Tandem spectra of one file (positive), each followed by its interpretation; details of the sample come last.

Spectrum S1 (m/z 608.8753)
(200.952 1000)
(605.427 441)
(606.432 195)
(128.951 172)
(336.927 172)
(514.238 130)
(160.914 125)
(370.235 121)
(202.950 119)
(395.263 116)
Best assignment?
Reads as inorganic or metal-containing ion. A better scan would help confirm this. Confidence 0.73. Eluted at 6.6 min.

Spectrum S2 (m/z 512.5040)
(283.263 1000) "C18H35O2+"
(256.264 905) "C16H34NO+"
(512.501 574) "C32H66NO3+ (precursor)"
(284.268 248)
(88.077 168) "C4H10NO+"
(128.952 95)
(228.233 95) "C14H30NO+"
(257.267 85)
(274.278 66)
(284.300 60)
What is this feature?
The ion is C32H66NO3+. A better scan would help confirm this. Confidence 0.94. Eluted at 6.7 min.

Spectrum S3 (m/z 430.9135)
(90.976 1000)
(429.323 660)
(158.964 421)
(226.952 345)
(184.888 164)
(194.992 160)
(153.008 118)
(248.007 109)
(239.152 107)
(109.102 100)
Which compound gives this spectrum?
Reads as inorganic or metal-containing ion. Confidence 0.80. Eluted at 6.7 min.

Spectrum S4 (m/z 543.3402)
(407.239 1000) "C21H36NaO6+"
(543.335 349)
(408.247 225)
(200.951 176)
(226.875 84)
(151.073 73) "C7H12NaO2+"
(409.250 71)
(90.975 67)
(252.877 58)
(407.198 50)
What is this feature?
Tentative composition C29H48N2NaO6+. This ion alone may not settle the call. Confidence 0.68. Eluted at 6.8 min.

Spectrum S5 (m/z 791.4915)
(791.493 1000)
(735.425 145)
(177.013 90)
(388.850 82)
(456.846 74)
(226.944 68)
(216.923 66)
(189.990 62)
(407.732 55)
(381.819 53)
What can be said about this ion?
Tentative composition C42H72NaO12+. Eluted at 6.8 min.

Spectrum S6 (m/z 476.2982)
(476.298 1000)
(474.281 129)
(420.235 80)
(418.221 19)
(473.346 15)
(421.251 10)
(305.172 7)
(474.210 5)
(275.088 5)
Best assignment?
Tentative composition C25H43NNaO6+. A better scan would help confirm this. Eluted at 6.8 min.

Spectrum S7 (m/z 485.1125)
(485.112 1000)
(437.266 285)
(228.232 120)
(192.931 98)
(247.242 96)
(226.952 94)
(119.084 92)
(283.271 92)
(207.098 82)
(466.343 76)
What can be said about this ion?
The ion is C23H21F3N2NaO3S+. This ion alone may not settle the call. Eluted at 6.8 min.

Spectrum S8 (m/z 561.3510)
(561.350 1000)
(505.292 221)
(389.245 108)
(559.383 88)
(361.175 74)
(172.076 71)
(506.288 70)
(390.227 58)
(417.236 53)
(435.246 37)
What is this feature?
Tentative composition C29H50N2NaO7+. Eluted at 6.8 min.

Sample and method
Sample origin: Cutibacterium acnes
MS platform: maXis
Study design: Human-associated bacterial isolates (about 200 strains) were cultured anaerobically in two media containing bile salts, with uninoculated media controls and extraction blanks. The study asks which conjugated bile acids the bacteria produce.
Time: 72 h anaerobic incubation
Extract: methanol
Material: bacterial culture
Strain: Propionibacterium acnes HL072PA1
Method: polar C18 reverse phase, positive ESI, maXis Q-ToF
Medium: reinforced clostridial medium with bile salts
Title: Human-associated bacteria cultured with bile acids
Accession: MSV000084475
